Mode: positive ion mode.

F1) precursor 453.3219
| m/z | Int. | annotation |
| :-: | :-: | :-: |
| 67.055 | 3982 | C5H7+ |
| 69.070 | 3745 | C5H9+ |
| 79.054 | 3674 | C6H7+ |
| 81.070 | 10000 | C6H9+ |
| 83.086 | 2739 | C6H11+ |
| 93.070 | 5962 | C7H9+ |
| 95.086 | 9780 | C7H11+ |
| 99.080 | 3701 | C6H11O+ |
| 105.070 | 3118 | C8H9+ |
| 107.086 | 5752 | C8H11+ |
| 109.101 | 5923 | C8H13+ |
| 119.086 | 4116 | C9H11+ |
| 121.101 | 5234 |  |
| 133.101 | 4792 |  |
| 135.117 | 6265 |  |
| 145.101 | 2954 | C11H13+ |
| 147.117 | 3477 | C11H15+ |
| 159.117 | 2937 | C12H15+ |
| 161.133 | 3176 | C12H17+ |
| 165.091 | 3083 | C10H13O2+ |
| 357.279 | 3271 | C24H37O2+ (C2H8O4 lost) |
| 417.301 | 2771 | C26H41O4+ (2 H2O lost) |
Interpretation: Best ion formula, uncertain: C26H45O6+. Eluted at 301 s.

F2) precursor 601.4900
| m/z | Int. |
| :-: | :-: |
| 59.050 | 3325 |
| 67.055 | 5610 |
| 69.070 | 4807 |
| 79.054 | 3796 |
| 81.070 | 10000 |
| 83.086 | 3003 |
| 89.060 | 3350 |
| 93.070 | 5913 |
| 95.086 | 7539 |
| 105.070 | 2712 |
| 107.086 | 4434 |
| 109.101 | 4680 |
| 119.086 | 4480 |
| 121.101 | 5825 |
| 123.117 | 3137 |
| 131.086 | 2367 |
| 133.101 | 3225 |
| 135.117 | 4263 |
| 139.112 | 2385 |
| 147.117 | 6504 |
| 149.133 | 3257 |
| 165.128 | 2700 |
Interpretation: By mass alone: 149.133 C11H17+, 147.117 C11H15+, 131.086 C10H11+, 123.117 C9H15+, 119.086 C9H11+, 109.101 C8H13+, 107.086 C8H11+, 105.070 C8H9+, 95.086 C7H11+, 93.070 C7H9+, 89.060 C4H9O2+, 83.086 C6H11+, 81.070 C6H9+, 79.054 C6H7+, 69.070 C5H9+, 67.055 C5H7+, 59.050 C3H7O+. Commonly read as 89.060 (polyethylene glycol unit), though other structures fit. Eluted at 358 s.

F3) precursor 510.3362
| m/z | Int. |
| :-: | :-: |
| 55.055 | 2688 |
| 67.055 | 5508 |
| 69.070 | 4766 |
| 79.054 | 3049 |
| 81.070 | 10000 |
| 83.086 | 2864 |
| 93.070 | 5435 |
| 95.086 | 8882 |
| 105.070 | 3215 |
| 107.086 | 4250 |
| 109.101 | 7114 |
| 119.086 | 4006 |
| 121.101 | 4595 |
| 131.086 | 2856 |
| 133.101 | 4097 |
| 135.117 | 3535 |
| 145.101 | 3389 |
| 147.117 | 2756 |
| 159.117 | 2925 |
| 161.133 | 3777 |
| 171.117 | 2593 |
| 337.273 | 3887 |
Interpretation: By mass alone: 171.117 C13H15+, 161.133 C12H17+, 159.117 C12H15+, 147.117 C11H15+, 145.101 C11H13+, 131.086 C10H11+, 119.086 C9H11+, 109.101 C8H13+, 107.086 C8H11+, 105.070 C8H9+, 95.086 C7H11+, 93.070 C7H9+, 83.086 C6H11+, 81.070 C6H9+, 79.054 C6H7+, 69.070 C5H9+, 67.055 C5H7+, 55.055 C4H7+. Tentative formulas, best first: C35H44NO2+ (score 0.17, explains 95%). Eluted at 303 s.

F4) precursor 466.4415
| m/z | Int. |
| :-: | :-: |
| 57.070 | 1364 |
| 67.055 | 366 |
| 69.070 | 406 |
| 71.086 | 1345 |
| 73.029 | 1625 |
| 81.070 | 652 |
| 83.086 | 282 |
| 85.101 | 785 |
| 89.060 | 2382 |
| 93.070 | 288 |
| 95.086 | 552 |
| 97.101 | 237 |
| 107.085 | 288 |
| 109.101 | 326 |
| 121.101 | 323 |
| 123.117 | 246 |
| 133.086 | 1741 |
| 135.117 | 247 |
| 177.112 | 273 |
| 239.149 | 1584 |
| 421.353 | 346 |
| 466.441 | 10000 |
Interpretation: By mass alone: 123.117 C9H15+, 109.101 C8H13+, 107.085 C8H11+, 97.101 C7H13+, 95.086 C7H11+, 93.070 C7H9+, 89.060 C4H9O2+, 85.101 C6H13+, 83.086 C6H11+, 81.070 C6H9+, 73.029 C3H5O2+, 71.086 C5H11+, 69.070 C5H9+, 67.055 C5H7+, 57.070 C4H9+. Commonly read as 89.060 (polyethylene glycol unit), though other structures fit. Eluted at 339 s.

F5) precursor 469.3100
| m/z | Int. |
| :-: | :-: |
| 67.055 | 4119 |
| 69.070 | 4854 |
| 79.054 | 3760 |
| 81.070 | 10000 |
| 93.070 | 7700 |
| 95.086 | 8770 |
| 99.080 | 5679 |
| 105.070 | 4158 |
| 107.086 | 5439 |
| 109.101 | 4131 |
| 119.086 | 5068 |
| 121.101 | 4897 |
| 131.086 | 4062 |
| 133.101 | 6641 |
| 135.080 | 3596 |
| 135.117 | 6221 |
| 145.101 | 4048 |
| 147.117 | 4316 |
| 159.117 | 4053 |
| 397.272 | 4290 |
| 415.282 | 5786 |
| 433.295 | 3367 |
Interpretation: Best ion formula, uncertain: C22H47NO7P+. The selected precursor is its M+1 isotope peak. Eluted at 293 s.

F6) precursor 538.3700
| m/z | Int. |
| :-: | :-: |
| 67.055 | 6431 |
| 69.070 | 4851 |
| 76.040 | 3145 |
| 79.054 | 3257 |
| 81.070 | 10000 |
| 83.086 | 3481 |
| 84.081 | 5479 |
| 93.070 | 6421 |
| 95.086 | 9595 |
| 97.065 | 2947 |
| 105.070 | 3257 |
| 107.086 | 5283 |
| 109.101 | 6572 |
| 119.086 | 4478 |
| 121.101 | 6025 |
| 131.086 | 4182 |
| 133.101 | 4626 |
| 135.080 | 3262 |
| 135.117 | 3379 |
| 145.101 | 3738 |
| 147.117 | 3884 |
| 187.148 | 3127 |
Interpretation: By mass alone: 147.117 C11H15+, 145.101 C11H13+, 131.086 C10H11+, 119.086 C9H11+, 109.101 C8H13+, 107.086 C8H11+, 105.070 C8H9+, 95.086 C7H11+, 93.070 C7H9+, 84.081 C5H10N+, 83.086 C6H11+, 81.070 C6H9+, 79.054 C6H7+, 76.040 C2H6NO2+, 69.070 C5H9+, 67.055 C5H7+. Commonly read as 84.081 (lysine or pipecolate immonium), though other structures fit. Tentative formulas, best first: C37H48NO2+ (score 0.15, explains 100%); C30H52NO7+ (score 0.09, explains 100%). Eluted at 309 s.

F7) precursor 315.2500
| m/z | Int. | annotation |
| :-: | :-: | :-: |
| 55.055 | 1498 | C4H7+ |
| 67.055 | 5239 | C5H7+ |
| 69.070 | 2605 | C5H9+ |
| 71.086 | 2366 | C5H11+ |
| 81.070 | 8833 | C6H9+ |
| 83.086 | 1599 | C6H11+ |
| 85.101 | 1971 | C6H13+ |
| 93.070 | 1971 | C7H9+ |
| 95.086 | 10000 | C7H11+ |
| 97.101 | 1737 | C7H13+ |
| 99.080 | 2712 | C6H11O+ |
| 107.086 | 2488 | C8H11+ |
| 109.101 | 4246 | C8H13+ |
| 113.096 | 2098 | C7H13O+ |
| 121.101 | 2979 |  |
| 123.117 | 2368 | C9H15+ |
| 133.101 | 1550 |  |
| 135.117 | 1534 |  |
| 137.133 | 1730 | C10H17+ |
| 149.133 | 1571 | C11H17+ |
| 261.221 | 1630 | C18H29O+ (3 H2O lost) |
| 279.231 | 8804 | C18H31O2+ (2 H2O lost) |
Interpretation: C18H35O4+; most likely C18H34O4 as [M+H]+. No structure assigned. Class: Fatty Acyls. Eluted at 357 s.

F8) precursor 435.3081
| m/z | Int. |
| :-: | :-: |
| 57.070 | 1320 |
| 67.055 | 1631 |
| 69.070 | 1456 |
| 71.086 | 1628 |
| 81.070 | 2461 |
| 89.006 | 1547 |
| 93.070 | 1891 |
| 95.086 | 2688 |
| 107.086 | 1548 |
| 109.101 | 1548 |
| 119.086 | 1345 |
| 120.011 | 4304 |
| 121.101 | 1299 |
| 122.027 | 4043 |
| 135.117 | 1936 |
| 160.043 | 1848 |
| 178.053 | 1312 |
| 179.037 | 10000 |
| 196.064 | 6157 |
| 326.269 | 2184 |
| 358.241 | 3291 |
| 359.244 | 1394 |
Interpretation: Best ion formula, uncertain: C26H43O5+. A better scan would help confirm this. Some main peaks are unassigned, so the spectrum may be mixed. Eluted at 320 s.

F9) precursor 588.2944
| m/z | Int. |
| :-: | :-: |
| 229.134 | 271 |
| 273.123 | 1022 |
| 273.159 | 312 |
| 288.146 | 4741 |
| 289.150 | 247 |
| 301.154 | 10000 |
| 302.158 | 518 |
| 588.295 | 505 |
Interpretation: Not annotated. Eluted at 366 s.

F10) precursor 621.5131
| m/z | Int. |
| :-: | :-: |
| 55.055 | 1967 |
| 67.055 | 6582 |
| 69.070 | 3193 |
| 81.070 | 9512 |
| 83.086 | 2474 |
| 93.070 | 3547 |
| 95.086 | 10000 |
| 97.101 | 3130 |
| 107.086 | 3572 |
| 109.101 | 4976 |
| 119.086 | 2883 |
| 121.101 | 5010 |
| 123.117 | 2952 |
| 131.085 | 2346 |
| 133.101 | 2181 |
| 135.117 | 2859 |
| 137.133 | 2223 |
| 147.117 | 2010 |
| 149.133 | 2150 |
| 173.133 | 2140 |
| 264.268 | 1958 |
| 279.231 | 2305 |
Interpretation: By mass alone: 173.133 C13H17+, 149.133 C11H17+, 147.117 C11H15+, 137.133 C10H17+, 131.085 C10H11+, 123.117 C9H15+, 119.086 C9H11+, 109.101 C8H13+, 107.086 C8H11+, 97.101 C7H13+, 95.086 C7H11+, 93.070 C7H9+, 83.086 C6H11+, 81.070 C6H9+, 69.070 C5H9+, 67.055 C5H7+, 55.055 C4H7+. Eluted at 383 s.

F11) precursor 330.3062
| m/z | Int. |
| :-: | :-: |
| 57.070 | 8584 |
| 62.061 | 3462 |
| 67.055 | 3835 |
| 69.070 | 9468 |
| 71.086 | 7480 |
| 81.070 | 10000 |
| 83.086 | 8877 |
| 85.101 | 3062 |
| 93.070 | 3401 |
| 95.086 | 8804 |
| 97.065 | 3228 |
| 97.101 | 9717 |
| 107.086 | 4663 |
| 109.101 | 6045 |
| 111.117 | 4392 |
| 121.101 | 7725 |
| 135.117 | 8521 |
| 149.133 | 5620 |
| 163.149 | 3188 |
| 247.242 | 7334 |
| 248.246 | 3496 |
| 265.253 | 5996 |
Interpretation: By mass alone: 111.117 C8H15+, 109.101 C8H13+, 107.086 C8H11+, 97.101 C7H13+, 95.086 C7H11+, 93.070 C7H9+, 85.101 C6H13+, 83.086 C6H11+, 81.070 C6H9+, 71.086 C5H11+, 69.070 C5H9+, 67.055 C5H7+, 62.061 C2H8NO+, 57.070 C4H9+. Eluted at 347 s.

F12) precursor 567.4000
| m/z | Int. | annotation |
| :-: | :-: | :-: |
| 55.055 | 2976 | C4H7+ |
| 67.055 | 5430 | C5H7+ |
| 69.070 | 4712 | C5H9+ |
| 79.054 | 3381 | C6H7+ |
| 81.070 | 10000 | C6H9+ |
| 83.086 | 3044 | C6H11+ |
| 93.070 | 5903 | C7H9+ |
| 95.086 | 9043 | C7H11+ |
| 99.081 | 3113 | C6H11O+ |
| 105.070 | 3232 | C8H9+ |
| 107.086 | 4141 | C8H11+ |
| 109.101 | 5449 | C8H13+ |
| 119.086 | 3643 | C9H11+ |
| 121.101 | 4807 |  |
| 125.096 | 2742 | C8H13O+ |
| 131.085 | 3259 | C10H11+ |
| 133.101 | 4966 |  |
| 135.080 | 3123 | C9H11O+ |
| 135.117 | 3079 |  |
| 145.101 | 3708 | C11H13+ |
| 147.117 | 2489 | C11H15+ |
| 159.117 | 2712 | C12H15+ |
Interpretation: Best ion formula, uncertain: C31H55N2O7+. Eluted at 308 s.
Ranked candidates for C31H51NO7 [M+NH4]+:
0.11 C=CC=CC(C)C(OC(N)=O)C(C)C(O)C(C)CC(C)=CC(C)C(O)C(C)C=CC(O)CC1CCCC(=O)O1
0.03 CCC(O)C(C)C1OC1CC(C)C=CC=C(C)C1CC=CC(OC(C)=O)C(C)(O)CCC(O)CC(=O)N1CC
0.86 other

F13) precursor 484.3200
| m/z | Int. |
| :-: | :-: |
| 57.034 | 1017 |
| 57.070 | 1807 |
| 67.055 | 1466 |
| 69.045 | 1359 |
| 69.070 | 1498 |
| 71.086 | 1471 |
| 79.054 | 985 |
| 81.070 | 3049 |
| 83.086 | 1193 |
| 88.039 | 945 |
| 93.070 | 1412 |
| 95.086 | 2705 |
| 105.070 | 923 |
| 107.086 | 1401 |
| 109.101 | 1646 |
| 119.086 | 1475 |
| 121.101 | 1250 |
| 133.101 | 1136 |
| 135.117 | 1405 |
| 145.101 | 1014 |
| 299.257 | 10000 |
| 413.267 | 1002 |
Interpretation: By mass alone: 145.101 C11H13+, 119.086 C9H11+, 109.101 C8H13+, 107.086 C8H11+, 105.070 C8H9+, 95.086 C7H11+, 93.070 C7H9+, 88.039 C3H6NO2+, 83.086 C6H11+, 81.070 C6H9+, 79.054 C6H7+, 71.086 C5H11+, 69.070 C5H9+, 69.045 C3H5N2+, 67.055 C5H7+, 57.070 C4H9+, 57.034 C3H5O+. Eluted at 290 s.

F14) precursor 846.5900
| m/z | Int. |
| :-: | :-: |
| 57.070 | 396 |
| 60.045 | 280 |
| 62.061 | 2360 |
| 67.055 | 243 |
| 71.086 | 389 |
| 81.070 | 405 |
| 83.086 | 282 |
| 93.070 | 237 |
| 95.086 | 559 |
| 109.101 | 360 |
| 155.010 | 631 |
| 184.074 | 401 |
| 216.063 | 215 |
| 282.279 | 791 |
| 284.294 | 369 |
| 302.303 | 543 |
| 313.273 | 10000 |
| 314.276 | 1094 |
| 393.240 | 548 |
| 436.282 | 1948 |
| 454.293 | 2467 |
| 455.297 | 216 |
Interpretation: By mass alone: 95.086 C7H11+, 62.061 C2H8NO+. Eluted at 307 s.

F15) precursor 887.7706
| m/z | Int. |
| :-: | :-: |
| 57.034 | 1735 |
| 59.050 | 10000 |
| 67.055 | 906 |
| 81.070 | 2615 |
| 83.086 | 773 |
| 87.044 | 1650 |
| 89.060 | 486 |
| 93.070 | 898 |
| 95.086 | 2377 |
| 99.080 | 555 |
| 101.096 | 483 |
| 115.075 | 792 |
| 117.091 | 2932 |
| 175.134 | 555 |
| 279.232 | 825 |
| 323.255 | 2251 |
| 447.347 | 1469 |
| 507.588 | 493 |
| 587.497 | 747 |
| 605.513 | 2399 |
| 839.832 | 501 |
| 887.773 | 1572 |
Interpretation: By mass alone: 95.086 C7H11+, 93.070 C7H9+, 87.044 C4H7O2+, 83.086 C6H11+, 81.070 C6H9+, 67.055 C5H7+, 59.050 C3H7O+, 57.034 C3H5O+. Eluted at 406 s.

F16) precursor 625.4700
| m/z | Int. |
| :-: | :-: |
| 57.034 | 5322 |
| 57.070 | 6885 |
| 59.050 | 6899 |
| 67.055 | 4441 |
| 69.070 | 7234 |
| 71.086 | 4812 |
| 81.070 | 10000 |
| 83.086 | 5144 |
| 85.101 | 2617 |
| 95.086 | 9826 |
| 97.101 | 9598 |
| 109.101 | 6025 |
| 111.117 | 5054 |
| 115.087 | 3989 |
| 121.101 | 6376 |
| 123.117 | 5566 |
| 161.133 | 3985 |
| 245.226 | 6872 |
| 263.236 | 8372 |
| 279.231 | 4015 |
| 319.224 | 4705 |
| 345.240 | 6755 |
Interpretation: By mass alone: 161.133 C12H17+, 123.117 C9H15+, 115.087 C5H11N2O+, 111.117 C8H15+, 109.101 C8H13+, 97.101 C7H13+, 95.086 C7H11+, 85.101 C6H13+, 83.086 C6H11+, 81.070 C6H9+, 71.086 C5H11+, 69.070 C5H9+, 67.055 C5H7+, 59.050 C3H7O+, 57.070 C4H9+, 57.034 C3H5O+. Eluted at 405 s.

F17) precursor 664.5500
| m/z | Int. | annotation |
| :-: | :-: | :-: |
| 57.034 | 811 | C3H5O+ |
| 59.050 | 5327 | C3H7O+ |
| 67.055 | 748 | C5H7+ |
| 69.070 | 720 | C5H9+ |
| 81.070 | 1481 | C6H9+ |
| 87.044 | 7681 | C4H7O2+ |
| 93.070 | 894 | C7H9+ |
| 95.086 | 1477 | C7H11+ |
| 107.086 | 714 | C8H11+ |
| 109.101 | 917 | C8H13+ |
| 117.091 | 928 | C6H13O2+ |
| 121.102 | 970 |  |
| 147.117 | 711 | C11H15+ |
| 159.118 | 756 | C12H15+ |
| 245.154 | 748 | C16H21O2+ |
| 250.253 | 759 | C17H32N+ |
| 262.253 | 4214 | C18H32N+ |
| 264.268 | 2467 | C18H34N+ |
| 337.253 | 685 | C24H33O+ |
| 355.264 | 10000 | C24H35O2+ |
| 356.268 | 1052 |  |
| 373.273 | 834 |  |
Interpretation: Best ion formula, uncertain: C40H74NO6+. Eluted at 389 s.

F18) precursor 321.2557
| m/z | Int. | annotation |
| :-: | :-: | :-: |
| 81.070 | 924 | C6H9+ |
| 93.070 | 607 | C7H9+ |
| 95.086 | 1076 | C7H11+ |
| 105.070 | 1158 | C8H9+ |
| 107.086 | 797 | C8H11+ |
| 109.101 | 746 | C8H13+ |
| 119.086 | 497 | C9H11+ |
| 121.101 | 827 |  |
| 131.086 | 777 | C10H11+ |
| 133.101 | 524 |  |
| 145.101 | 685 | C11H13+ |
| 147.117 | 507 | C11H15+ |
| 157.101 | 526 | C12H13+ |
| 159.117 | 1036 | C12H15+ |
| 161.132 | 615 | C12H17+ |
| 173.133 | 611 | C13H17+ |
| 179.143 | 474 |  |
| 211.148 | 609 | C16H19+ |
| 225.164 | 630 | C17H21+ (C7H12 lost) |
| 265.197 | 576 | C20H25+ (C4H8 lost) |
| 279.210 | 553 | C21H27+ (C3H6 lost) |
| 321.258 | 10000 | C24H33+ precursor |
Interpretation: Best ion formula, uncertain: C24H33+. The call may need more than this one scan. Eluted at 298 s.

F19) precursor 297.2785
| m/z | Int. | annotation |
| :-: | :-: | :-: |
| 55.055 | 3362 | C4H7+ |
| 57.070 | 6279 | C4H9+ |
| 67.055 | 3730 | C5H7+ |
| 69.070 | 10000 | C5H9+ |
| 71.086 | 5254 | C5H11+ |
| 81.070 | 8096 | C6H9+ |
| 83.086 | 9243 | C6H11+ |
| 85.101 | 2896 | C6H13+ |
| 93.070 | 4363 | C7H9+ |
| 95.086 | 8989 | C7H11+ |
| 97.065 | 3640 | C6H9O+ |
| 97.101 | 8872 | C7H13+ |
| 107.086 | 4983 | C8H11+ |
| 109.101 | 5029 | C8H13+ |
| 111.080 | 2756 | C7H11O+ |
| 111.117 | 4075 | C8H15+ |
| 121.101 | 8169 |  |
| 135.117 | 8804 |  |
| 149.133 | 6250 | C11H17+ |
| 163.148 | 3538 | C12H19+ |
| 247.242 | 7017 | C18H31+ (CH6O2 lost) |
| 265.252 | 4351 | C18H33O+ (CH4O lost) |
Interpretation: Tentatively the lipid FA 18:1 methyl ester (C19H36O2, [M+H]+). Eluted at 341 s.

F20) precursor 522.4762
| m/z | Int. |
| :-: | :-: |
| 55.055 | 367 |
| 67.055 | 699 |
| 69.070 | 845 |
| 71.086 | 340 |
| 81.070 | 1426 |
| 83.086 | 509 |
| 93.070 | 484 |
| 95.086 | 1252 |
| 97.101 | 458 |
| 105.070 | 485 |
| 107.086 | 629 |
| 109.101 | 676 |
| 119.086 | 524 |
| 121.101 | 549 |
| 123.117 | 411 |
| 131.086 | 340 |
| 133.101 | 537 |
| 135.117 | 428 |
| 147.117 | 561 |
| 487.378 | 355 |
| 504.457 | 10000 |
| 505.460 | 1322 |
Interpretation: By mass alone: 147.117 C11H15+, 119.086 C9H11+, 109.101 C8H13+, 107.086 C8H11+, 95.086 C7H11+, 83.086 C6H11+, 81.070 C6H9+, 69.070 C5H9+, 67.055 C5H7+. Eluted at 344 s.

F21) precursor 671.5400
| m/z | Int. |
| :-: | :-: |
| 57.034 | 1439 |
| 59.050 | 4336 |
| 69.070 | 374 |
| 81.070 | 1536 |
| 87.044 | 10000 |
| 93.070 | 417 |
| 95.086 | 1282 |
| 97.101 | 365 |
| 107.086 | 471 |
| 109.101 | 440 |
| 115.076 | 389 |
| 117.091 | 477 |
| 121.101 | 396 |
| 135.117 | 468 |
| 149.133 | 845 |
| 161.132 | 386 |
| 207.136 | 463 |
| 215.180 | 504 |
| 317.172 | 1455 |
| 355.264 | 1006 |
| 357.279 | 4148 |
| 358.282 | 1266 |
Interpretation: By mass alone: 149.133 C11H17+, 95.086 C7H11+, 87.044 C4H7O2+, 81.070 C6H9+, 59.050 C3H7O+, 57.034 C3H5O+. Eluted at 397 s.

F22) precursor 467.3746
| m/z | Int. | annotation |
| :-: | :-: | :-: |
| 57.070 | 3836 | C4H9+ |
| 67.055 | 2365 | C5H7+ |
| 69.070 | 1821 | C5H9+ |
| 71.086 | 4266 | C5H11+ |
| 73.029 | 6217 | C3H5O2+ |
| 81.070 | 4534 | C6H9+ |
| 83.086 | 1792 | C6H11+ |
| 85.101 | 2507 | C6H13+ |
| 89.060 | 10000 |  |
| 93.070 | 1832 | C7H9+ |
| 95.086 | 4220 | C7H11+ |
| 97.101 | 1694 | C7H13+ |
| 107.086 | 1421 | C8H11+ |
| 109.101 | 2483 | C8H13+ |
| 121.101 | 1824 |  |
| 123.117 | 1446 | C9H15+ |
| 133.086 | 6614 |  |
| 135.117 | 1808 |  |
| 149.133 | 1714 | C11H17+ |
| 239.149 | 6034 |  |
| 279.232 | 1661 | C18H31O2+ |
| 413.342 | 3998 | C28H45O2+ (3 H2O lost) |
Interpretation: Best ion formula, uncertain: C28H51O5+. A better scan would help confirm this. Eluted at 342 s.

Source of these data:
Source: Homo sapiens
Instrument: Q Exactive
Run details: extract: ethanol-water (9:1); material: feces; method: C18 positive ESI, Q Exactive; clinical group: healthy
Study: Amerindians UrbanizationGradient
Accession: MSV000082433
